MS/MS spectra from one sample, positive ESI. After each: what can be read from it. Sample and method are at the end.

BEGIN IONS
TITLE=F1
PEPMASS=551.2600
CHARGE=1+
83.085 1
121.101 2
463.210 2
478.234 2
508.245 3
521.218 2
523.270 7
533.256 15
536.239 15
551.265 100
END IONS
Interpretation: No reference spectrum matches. No formula scored well. Small ions: 121.101 C9H13+, 83.085 C6H11+. Retention 11.6 min.

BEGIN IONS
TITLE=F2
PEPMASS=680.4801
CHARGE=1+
177.089 2
327.078 13 C18H16O4P+
383.141 31 C22H24O4P+
439.203 58 C26H32O4P+
495.266 100 C30H40O4P+
551.329 58 C34H48O4P+
607.392 59 C38H56O4P+
620.376 2
663.348 2
663.454 36 C42H64O4P+
END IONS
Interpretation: [M+NH4]+ of C42H63O4P, probably Tris(2,4-di-tert-butylphenyl)phosphate, CC(C)(C)c1ccc(OP(=O)(Oc2ccc(C(C)(C)C)cc2C(C)(C)C)Oc2ccc(C(C)(C)C)cc2C(C)(C)C)c(C(C)(C)C)c1. Class: Organic phosphoric acids and derivatives. Confidence 0.84. Retention 11.2 min.
Possible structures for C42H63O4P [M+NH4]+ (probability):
  Tris(2,4-di-tert-butylphenyl)phosphate, CC(C)(C)c1ccc(OP(=O)(Oc2ccc(C(C)(C)C)cc2C(C)(C)C)Oc2ccc(C(C)(C)C)cc2C(C)(C)C)c(C(C)(C)C)c1 84%
  something else 16%

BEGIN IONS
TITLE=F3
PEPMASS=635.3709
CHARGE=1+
109.026 2 C4H6NaO2+
122.034 3
134.070 4
177.089 20 C9H14NaO2+
192.113 1
261.146 5 C14H22NaO3+
273.146 4 C15H22NaO3+
311.161 7 C18H24NaO3+
339.194 2 C20H28NaO3+
351.196 4 C23H27O3+
389.209 3 C24H30NaO3+
429.241 2
477.262 2
481.272 13 C31H38NaO3+
487.282 2 C30H40NaO4+
537.296 2 C34H42NaO4+
543.309 15
635.371 100 C40H52NaO5+ precursor
END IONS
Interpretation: Ion C40H52NaO5+, likely [M+Na]+ of C40H52O5; structure open. This ion alone may not settle the call. Confidence 0.75. Retention 11.1 min.

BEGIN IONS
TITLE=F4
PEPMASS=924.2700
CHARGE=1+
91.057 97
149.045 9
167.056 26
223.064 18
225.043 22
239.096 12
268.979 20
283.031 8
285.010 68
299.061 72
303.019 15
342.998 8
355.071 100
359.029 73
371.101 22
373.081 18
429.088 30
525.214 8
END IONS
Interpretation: Reads as siloxane background ion. Confidence 0.95. Retention 11.5 min.

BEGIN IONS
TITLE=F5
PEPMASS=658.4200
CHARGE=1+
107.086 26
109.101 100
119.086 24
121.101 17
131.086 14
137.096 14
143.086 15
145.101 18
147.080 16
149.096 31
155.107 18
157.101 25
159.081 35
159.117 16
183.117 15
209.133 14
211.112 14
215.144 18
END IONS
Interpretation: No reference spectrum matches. No formula scored well. Small ions: 159.117 C12H15+, 157.101 C12H13+, 155.107 C9H15O2+, 149.096 C10H13O+, 145.101 C11H13+, 143.086 C11H11+, 137.096 C9H13O+, 131.086 C10H11+, 121.101 C9H13+, 119.086 C9H11+, 109.101 C8H13+, 107.086 C8H11+. Retention 11.3 min.

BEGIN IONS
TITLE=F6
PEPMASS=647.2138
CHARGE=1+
150.127 3 C10H16N+
155.107 6 C9H15O2+
460.530 3
469.872 3
528.182 3 C34H26NO5+
541.176 3 C34H25N2O5+
542.198 27 C35H28NO5+
543.204 19
569.181 5 C34H25N4O5+
571.197 39 C34H27N4O5+
647.215 100 C36H31N4O8+ precursor
END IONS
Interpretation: Ion C36H31N4O8+, likely [M+H]+ of C36H30N4O8; structure open. Confidence 0.87. Retention 11.1 min.

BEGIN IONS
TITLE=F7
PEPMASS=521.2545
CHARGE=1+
421.241 1
433.203 1
447.220 1
448.226 18
462.241 2
477.265 91 C31H33N4O+
503.245 21 C32H31N4O2+
521.255 100 C32H33N4O3+ precursor
END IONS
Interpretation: Ion C32H33N4O3+, likely [M+H]+ of C32H32N4O3; structure open. Confidence 0.72. Retention 11.4 min.

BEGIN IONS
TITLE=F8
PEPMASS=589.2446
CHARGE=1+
442.215 2
443.223 1
446.246 1
456.231 1
457.239 1
470.208 2 C28H28N3O4+
471.218 4
472.227 2 C33H30NO2+
473.230 1
483.219 2
485.234 14
487.212 2 C31H27N4O2+
501.229 2 C32H29N4O2+
513.227 1 C33H29N4O2+
529.224 17 C33H29N4O3+
530.232 4
589.245 100 C35H33N4O5+ precursor
END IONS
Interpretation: Best ion formula, uncertain: C35H33N4O5+. Confidence 0.54. Retention 11.3 min.
Possible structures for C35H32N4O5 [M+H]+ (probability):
  C=CC1=C(C)c2cc3[nH]c(c(C=CC(=O)O)c3C)c3c4nc(cc5[nH]c(cc1n2)c(C)c5CC)C(C)=C4C(=O)C3C(=O)OC 27%
  something else 73%

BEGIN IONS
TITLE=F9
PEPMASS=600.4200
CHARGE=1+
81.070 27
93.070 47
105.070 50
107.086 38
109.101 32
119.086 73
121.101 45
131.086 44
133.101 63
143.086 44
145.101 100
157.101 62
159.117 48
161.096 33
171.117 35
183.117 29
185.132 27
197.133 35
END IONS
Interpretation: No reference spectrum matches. Tentative formulas, best first: C43H54NO+ (100% of fragment height). Small ions: 171.117 C13H15+, 159.117 C12H15+, 157.101 C12H13+, 145.101 C11H13+, 143.086 C11H11+, 133.101 C10H13+, 131.086 C10H11+, 121.101 C9H13+, 119.086 C9H11+, 109.101 C8H13+, 107.086 C8H11+, 105.070 C8H9+, 93.070 C7H9+, 81.070 C6H9+. Retention 11.1 min.

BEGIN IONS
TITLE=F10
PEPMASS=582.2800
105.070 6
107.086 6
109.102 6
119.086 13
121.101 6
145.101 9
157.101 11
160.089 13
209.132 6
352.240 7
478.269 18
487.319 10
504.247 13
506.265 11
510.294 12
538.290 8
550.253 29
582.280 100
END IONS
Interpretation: Best ion formula, uncertain: C34H37N4O5+. What was isolated is the M+1 isotope of that ion. Confidence 0.67. Retention 11.6 min.

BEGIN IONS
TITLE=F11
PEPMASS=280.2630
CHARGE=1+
81.070 63 C6H9+
83.086 39 C6H11+
95.086 72 C7H11+
97.101 35 C7H13+
107.086 20 C8H11+
109.101 55 C8H13+
121.101 25 C9H13+
123.117 32 C9H15+
133.101 22 C10H13+
135.117 22 C10H15+
147.117 19 C11H15+
149.133 22 C11H17+
161.132 18
163.148 21 C12H19+
175.148 16
245.226 64 C18H29+
263.237 100 C18H31O+
280.263 68 C18H34NO+ precursor
END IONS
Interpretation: Tentatively the lipid FA 18:2 amide (C18H33NO, [M+H]+). Confidence 0.64. Retention 10.9 min.

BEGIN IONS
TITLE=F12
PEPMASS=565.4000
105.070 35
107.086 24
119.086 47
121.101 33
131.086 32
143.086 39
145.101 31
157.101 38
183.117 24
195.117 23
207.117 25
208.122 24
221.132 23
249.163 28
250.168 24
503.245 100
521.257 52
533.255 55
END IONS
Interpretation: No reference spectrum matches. No formula scored well. Small ions: 157.101 C12H13+, 145.101 C11H13+, 143.086 C11H11+, 131.086 C10H11+, 121.101 C9H13+, 119.086 C9H11+, 107.086 C8H11+, 105.070 C8H9+. Retention 11.5 min.

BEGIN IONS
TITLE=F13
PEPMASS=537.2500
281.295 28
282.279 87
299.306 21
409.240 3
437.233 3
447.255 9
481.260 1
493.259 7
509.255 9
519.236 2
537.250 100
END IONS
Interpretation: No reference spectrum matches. Tentative formulas, best first: C23H41N2O10S+ (95% of fragment height). Losses from the precursor: CO to 509.255. Retention 11.1 min.

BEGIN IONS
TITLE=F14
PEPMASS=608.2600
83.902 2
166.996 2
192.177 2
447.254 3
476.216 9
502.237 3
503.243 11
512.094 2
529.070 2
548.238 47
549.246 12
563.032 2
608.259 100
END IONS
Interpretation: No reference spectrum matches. Tentative formulas, best first: C32H38N3O9+ (76% of fragment height). Losses from the precursor: C2H4O2 to 548.238, C5H8O4 to 476.216. Retention 11.2 min.

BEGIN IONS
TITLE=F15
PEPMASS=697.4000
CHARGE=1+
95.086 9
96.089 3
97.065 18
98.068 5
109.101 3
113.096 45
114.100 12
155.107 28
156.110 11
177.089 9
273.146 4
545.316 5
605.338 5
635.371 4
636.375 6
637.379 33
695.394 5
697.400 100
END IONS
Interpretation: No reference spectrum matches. No formula scored well. Losses from the precursor: C2H4O2 to 637.379. Small ions: 155.107 C9H15O2+, 113.096 C7H13O+, 109.101 C8H13+, 97.065 C6H9O+, 95.086 C7H11+. Retention 11.0 min.

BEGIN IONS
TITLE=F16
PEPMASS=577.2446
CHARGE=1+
407.225 2
434.212 2
435.215 6
463.247 2
489.228 4
490.195 2
502.198 2
517.224 83 C32H29N4O3+
518.234 4
549.250 100 C33H33N4O4+
577.244 31 C34H33N4O5+ precursor
END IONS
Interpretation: Best ion formula, uncertain: C34H33N4O5+. Class: Tetrapyrroles and derivatives. Confidence 0.70. Retention 11.5 min.
Possible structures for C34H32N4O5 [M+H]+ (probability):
  C=Cc1c(C)c2cc3nc(c4c5[nH]c(cc6nc(cc1[nH]2)C(C)=C6CC)c(C)c5C(=O)OC4=O)C(CCC(=O)OC)=C3C 7%
  C=CC1=C(C)c2cc3nc(c4c5[nH]c(cc6[nH]c(cc1n2)c(C)c6CC)c(C)c5C(=O)OC(=O)C4)C(=CCC(=O)O)C3C 6%
  C=Cc1c(C)c2cc3nc(c4c5nc(cc6[nH]c(cc1[nH]2)c(C)c6CC)C(C)=C5C(=O)OC(=O)C4)C1(C3)CC1CC(=O)O 4%
  something else 83%

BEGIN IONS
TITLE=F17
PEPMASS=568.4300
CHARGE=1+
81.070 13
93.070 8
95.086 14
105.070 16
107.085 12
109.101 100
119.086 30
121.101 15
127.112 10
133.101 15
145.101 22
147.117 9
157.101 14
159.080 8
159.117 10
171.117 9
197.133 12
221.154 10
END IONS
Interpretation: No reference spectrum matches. No formula scored well. Small ions: 171.117 C13H15+, 159.117 C12H15+, 157.101 C12H13+, 147.117 C11H15+, 145.101 C11H13+, 133.101 C10H13+, 127.112 C8H15O+, 121.101 C9H13+, 119.086 C9H11+, 109.101 C8H13+, 107.085 C8H11+, 105.070 C8H9+, 95.086 C7H11+, 93.070 C7H9+, 81.070 C6H9+. Retention 11.2 min.

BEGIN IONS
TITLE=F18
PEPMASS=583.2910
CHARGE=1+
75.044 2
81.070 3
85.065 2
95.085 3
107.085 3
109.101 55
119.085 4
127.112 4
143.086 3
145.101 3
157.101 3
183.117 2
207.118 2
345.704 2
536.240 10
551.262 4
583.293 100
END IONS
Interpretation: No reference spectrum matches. Tentative formulas, best first: C33H43O9+ (91% of fragment height). The first would be C33H42O9 as [M+H]+. If C33H43O9+: main product ions: 551.262 C32H39O8+, 157.101 C12H13+, 145.101 C11H13+, 143.086 C11H11+, 127.112 C8H15O+, 119.085 C9H11+, 109.101 C8H13+, 107.085 C8H11+, 95.085 C7H11+, 81.070 C6H9+, 75.044 C3H7O2+. Retention 11.2 min.

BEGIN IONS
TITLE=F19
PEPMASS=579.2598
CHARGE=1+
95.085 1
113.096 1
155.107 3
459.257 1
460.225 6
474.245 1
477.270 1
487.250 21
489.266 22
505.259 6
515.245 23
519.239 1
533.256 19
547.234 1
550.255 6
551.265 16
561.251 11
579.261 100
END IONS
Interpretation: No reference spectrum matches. Tentative formulas, best first: C33H39O9+ (90% of fragment height); C21H43N2O16+ (88% of fragment height); C34H35N4O5+ (91% of fragment height). If C33H39O9+: fragment formulas: 561.251 C33H37O8+, 551.265 C32H39O8+, 547.234 C32H35O8+, 533.256 C32H37O7+, 515.245 C32H35O6+, 505.259 C31H37O6+, 489.266 C31H37O5+, 487.250 C31H35O5+, 155.107 C9H15O2+, 113.096 C7H13O+, 95.085 C7H11+. Losses from the precursor: H2O to 561.251, CO to 551.265, CH2O2 to 533.256, CH2O2 + H2O to 515.245. Retention 11.1 min.

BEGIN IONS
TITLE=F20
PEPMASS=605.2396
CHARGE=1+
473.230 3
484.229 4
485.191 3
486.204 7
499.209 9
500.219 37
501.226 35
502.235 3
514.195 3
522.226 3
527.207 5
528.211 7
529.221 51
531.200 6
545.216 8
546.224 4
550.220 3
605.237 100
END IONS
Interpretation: The ion is C35H33N4O6+. Retention 11.2 min.

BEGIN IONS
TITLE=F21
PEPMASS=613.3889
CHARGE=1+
95.086 13 C7H11+
97.065 25 C6H9O+
113.096 55 C7H13O+
119.086 1
137.096 3
155.107 100 C9H15O2+
161.097 1
167.107 1
209.133 1
217.123 2
447.348 1
613.388 1 C40H53O5+ precursor
END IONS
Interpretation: Best ion formula, uncertain: C40H53O5+. Confidence 0.81. Retention 11.1 min.

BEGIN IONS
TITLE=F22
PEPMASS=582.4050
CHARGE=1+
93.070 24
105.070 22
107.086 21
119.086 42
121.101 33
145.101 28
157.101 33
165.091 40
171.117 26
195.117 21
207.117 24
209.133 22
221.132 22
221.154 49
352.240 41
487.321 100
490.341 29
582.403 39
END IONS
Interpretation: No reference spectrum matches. No formula scored well. Small ions: 171.117 C13H15+, 157.101 C12H13+, 145.101 C11H13+, 121.101 C9H13+, 119.086 C9H11+, 107.086 C8H11+, 105.070 C8H9+, 93.070 C7H9+. Retention 11.5 min.

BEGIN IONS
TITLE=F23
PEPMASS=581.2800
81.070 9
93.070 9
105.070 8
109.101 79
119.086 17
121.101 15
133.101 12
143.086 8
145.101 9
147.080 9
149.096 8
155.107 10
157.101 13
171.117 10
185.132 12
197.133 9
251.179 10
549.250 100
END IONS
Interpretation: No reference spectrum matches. No formula scored well. Small ions: 171.117 C13H15+, 157.101 C12H13+, 155.107 C9H15O2+, 149.096 C10H13O+, 145.101 C11H13+, 143.086 C11H11+, 133.101 C10H13+, 121.101 C9H13+, 119.086 C9H11+, 109.101 C8H13+, 105.070 C8H9+, 93.070 C7H9+, 81.070 C6H9+. Retention 11.0 min.

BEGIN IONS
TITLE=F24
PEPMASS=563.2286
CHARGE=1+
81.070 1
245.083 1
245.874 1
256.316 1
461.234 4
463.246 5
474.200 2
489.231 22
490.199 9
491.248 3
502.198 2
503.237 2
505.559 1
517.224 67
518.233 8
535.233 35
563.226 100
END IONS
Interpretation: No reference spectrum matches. Tentative formulas, best first: C27H40NaO9S+ (88% of fragment height). Losses from the precursor: CO to 535.233, CH2O2 to 517.224. Retention 11.1 min.

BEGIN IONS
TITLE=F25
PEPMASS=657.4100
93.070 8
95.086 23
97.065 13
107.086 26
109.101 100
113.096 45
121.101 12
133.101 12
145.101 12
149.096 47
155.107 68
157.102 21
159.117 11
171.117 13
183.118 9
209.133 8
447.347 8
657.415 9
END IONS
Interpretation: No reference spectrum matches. Tentative formulas, best first: C37H57N2O8+ (97% of fragment height). Small ions: 171.117 C13H15+, 159.117 C12H15+, 157.102 C12H13+, 155.107 C9H15O2+, 145.101 C11H13+, 133.101 C10H13+, 121.101 C9H13+, 113.096 C7H13O+, 109.101 C8H13+, 107.086 C8H11+, 97.065 C6H9O+, 95.086 C7H11+, 93.070 C7H9+. Retention 11.0 min.

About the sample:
Source given for the study: environmental samples
MS platform: Q Exactive
Study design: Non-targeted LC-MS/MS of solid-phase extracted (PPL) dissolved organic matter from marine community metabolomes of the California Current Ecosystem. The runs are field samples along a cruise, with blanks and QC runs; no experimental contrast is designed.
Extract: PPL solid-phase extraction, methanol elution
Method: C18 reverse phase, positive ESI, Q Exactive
Material: seawater dissolved organic matter
Data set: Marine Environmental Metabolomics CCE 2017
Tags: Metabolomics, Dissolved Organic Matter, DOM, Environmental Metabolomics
